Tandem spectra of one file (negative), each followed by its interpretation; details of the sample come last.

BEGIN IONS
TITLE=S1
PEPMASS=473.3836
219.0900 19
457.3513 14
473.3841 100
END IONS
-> Ion formula probably C27H53O6-. This scan alone may not settle the call. RT = 10.3 min

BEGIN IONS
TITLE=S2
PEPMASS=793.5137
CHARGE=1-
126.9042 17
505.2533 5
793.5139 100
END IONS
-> Ion formula probably C41H77O12S-. This scan alone may not settle the call. RT = 10.0 min

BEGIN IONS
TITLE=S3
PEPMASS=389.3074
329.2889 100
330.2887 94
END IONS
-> The ion is C25H41O3-. This scan alone may not settle the call. Some main peaks are unassigned, so the spectrum may be mixed. RT = 10.2 min

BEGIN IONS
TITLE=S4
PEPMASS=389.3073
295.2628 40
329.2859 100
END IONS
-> The ion is C25H41O3-. This scan alone may not settle the call. (p = 0.97). RT = 9.8 min.
Peak formulas, by exact mass: 329.2859: C23H37O-

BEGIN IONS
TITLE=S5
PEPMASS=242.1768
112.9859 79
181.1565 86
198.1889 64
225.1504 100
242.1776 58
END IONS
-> The ion is C13H24NO3-. This scan alone may not settle the call. RT = 9.6 min

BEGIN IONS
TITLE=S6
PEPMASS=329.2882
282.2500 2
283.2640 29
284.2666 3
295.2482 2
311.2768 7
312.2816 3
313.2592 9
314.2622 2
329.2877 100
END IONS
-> Ion formula probably C20H41OS-. This scan alone may not settle the call. RT = 10.3 min

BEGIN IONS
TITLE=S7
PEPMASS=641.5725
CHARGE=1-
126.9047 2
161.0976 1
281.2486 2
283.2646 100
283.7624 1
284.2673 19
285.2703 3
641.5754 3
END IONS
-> Ion formula probably C39H77O6-. This ion alone may not settle the call. (p = 0.59). RT = 9.9 min.
Peak formulas, by exact mass: 641.5754: C39H77O6- (precursor); 283.2646: C18H35O2-

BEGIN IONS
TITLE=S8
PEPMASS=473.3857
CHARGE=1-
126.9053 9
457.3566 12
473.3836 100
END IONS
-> Ion formula probably C27H53O6-. This ion alone may not settle the call. RT = 10.2 min

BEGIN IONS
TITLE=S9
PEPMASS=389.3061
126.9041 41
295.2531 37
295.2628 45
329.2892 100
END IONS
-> Ion formula probably C25H41O3-. This scan alone may not settle the call. Some main peaks are unassigned, so the spectrum may be mixed. RT = 9.7 min

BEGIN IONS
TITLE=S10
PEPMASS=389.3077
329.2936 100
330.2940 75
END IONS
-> The ion is C25H41O3-. This scan alone may not settle the call. Some main peaks are unassigned, so the spectrum may be mixed. RT = 10.3 min

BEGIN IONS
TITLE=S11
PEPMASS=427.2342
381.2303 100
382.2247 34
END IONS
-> The ion is C22H35O8-. This scan alone may not settle the call. RT = 9.7 min

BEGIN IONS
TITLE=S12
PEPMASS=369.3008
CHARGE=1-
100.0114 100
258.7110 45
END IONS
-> The ion is C22H41O4-. This scan alone may not settle the call. Some main peaks are unassigned, so the spectrum may be mixed. RT = 9.8 min

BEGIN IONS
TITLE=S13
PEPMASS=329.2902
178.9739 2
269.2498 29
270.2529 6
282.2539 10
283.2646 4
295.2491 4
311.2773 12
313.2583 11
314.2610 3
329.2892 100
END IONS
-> Ion formula probably C19H38NO3-. The selected precursor is its M+1 isotope peak. RT = 9.5 min

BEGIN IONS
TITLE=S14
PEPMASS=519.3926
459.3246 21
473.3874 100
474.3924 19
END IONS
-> The ion is C28H55O8-. This scan alone may not settle the call. RT = 9.5 min

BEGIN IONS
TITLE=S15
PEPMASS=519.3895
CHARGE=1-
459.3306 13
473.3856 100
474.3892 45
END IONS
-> Ion formula probably C28H55O8-. (p = 0.64). RT = 10.2 min.
Peak formulas, by exact mass: 473.3856: C27H53O6-

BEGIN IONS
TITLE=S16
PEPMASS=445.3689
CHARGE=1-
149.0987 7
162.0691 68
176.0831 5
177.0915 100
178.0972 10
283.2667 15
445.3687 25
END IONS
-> [M-H]- of C29H50O3; probably Tocopherylquinone, CC1=C(C)C(=O)C(CCC(C)(O)CCCC(C)CCCC(C)CCCC(C)C)=C(C)C1=O or a near isomer. (p = 0.71). RT = 10.1 min.
Peak formulas, by exact mass: 445.3687: C29H49O3- (precursor); 177.0915: C11H13O2-; 162.0691: C10H10O2-•
Possible structures for C29H50O3 [M-H]- (probability): Tocopherylquinone, CC1=C(C)C(=O)C(CCC(C)(O)CCCC(C)CCCC(C)CCCC(C)C)=C(C)C1=O 0.71; Cc1c(C)c2c(c(C)c1O)CCC(C)(CCCC(C)CCCC(C)CCCC(C)(C)O)O2 0.04; other 0.25

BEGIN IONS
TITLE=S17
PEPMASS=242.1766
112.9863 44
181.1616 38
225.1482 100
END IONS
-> The ion is C13H24NO3-. This scan alone may not settle the call. RT = 9.6 min

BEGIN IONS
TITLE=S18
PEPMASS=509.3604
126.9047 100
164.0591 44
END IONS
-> Ion formula probably C27H54ClO6-. This ion alone may not settle the call. Some main peaks are unassigned, so the spectrum may be mixed. RT = 10.3 min

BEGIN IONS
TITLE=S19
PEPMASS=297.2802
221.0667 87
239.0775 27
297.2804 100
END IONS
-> Ion C19H37O2-, likely [M-H]- of C19H38O2; structure open. Some main peaks are unassigned, so the spectrum may be mixed. RT = 10.3 min

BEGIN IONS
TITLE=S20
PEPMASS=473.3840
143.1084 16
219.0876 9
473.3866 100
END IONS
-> Ion formula probably C27H53O6-. This scan alone may not settle the call. (p = 0.82). RT = 10.2 min.
Peak formulas, by exact mass: 473.3866: C27H53O6- (precursor); 219.0876: C9H15O6-; 143.1084: C8H15O2-

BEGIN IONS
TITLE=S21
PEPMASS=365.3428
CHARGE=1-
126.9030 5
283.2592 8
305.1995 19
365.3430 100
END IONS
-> The ion is C24H45O2-. This scan alone may not settle the call. RT = 10.0 min

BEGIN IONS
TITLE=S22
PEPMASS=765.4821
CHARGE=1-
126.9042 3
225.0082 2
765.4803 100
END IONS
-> Ion formula probably C39H73O12S-. This scan alone may not settle the call. RT = 9.6 min

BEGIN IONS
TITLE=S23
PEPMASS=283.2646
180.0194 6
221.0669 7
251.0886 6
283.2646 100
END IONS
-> The ion is C18H35O2-. RT = 9.8 min

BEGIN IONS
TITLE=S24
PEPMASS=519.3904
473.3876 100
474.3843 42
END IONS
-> The ion is C28H55O8-. This scan alone may not settle the call. RT = 9.5 min

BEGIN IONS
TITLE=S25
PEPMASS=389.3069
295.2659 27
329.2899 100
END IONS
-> The ion is C25H41O3-. This scan alone may not settle the call. Some main peaks are unassigned, so the spectrum may be mixed. RT = 9.6 min

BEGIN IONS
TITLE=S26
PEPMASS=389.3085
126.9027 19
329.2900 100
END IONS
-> The ion is C25H41O3-. This scan alone may not settle the call. Some main peaks are unassigned, so the spectrum may be mixed. RT = 10.2 min

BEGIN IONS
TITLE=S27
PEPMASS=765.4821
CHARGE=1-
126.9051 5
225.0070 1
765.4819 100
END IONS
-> Ion formula probably C39H73O12S-. This scan alone may not settle the call. RT = 9.6 min

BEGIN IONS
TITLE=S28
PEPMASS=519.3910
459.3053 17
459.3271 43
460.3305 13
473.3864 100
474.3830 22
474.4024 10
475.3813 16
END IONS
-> The ion is C28H55O8-. This scan alone may not settle the call. Some main peaks are unassigned, so the spectrum may be mixed. RT = 9.9 min

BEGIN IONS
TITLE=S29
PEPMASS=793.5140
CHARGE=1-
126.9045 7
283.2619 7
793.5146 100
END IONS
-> Ion formula probably C41H77O12S-. This scan alone may not settle the call. RT = 10.0 min

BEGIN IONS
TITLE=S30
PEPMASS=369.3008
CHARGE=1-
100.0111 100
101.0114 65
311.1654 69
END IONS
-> The ion is C22H41O4-. Some main peaks are unassigned, so the spectrum may be mixed. RT = 9.8 min

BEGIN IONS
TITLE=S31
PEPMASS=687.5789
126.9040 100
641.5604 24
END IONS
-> Ion formula probably C40H79O8-. This scan alone may not settle the call. Some main peaks are unassigned, so the spectrum may be mixed. RT = 9.6 min

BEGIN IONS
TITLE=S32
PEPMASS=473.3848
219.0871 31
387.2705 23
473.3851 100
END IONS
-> Ion formula probably C27H53O6-. This ion alone may not settle the call. (p = 0.82). RT = 9.5 min.
Peak formulas, by exact mass: 473.3851: C27H53O6- (precursor); 219.0871: C9H15O6-

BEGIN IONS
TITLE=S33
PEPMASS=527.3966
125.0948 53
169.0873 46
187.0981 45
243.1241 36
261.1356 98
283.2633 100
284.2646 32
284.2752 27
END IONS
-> Ion formula probably C30H55O7-. RT = 10.1 min.
Peak formulas, by exact mass: 283.2633: C18H35O2-; 261.1356: C12H21O6-; 243.1241: C12H19O5-; 187.0981: C9H15O4-; 169.0873: C9H13O3-

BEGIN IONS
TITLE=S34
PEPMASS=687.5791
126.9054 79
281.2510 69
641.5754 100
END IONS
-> Likely inorganic or metal-containing ion. (p = 0.80). RT = 9.7 min

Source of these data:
Organism: Asparagopsis taxiformis
Acquired on: Bruker timsTOF
Study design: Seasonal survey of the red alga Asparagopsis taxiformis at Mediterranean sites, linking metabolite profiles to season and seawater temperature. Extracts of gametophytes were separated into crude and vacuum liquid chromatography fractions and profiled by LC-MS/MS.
This injection: sampling year: 2021; time: Winter; material: gametophyte thalli; fractiontype: B'
Data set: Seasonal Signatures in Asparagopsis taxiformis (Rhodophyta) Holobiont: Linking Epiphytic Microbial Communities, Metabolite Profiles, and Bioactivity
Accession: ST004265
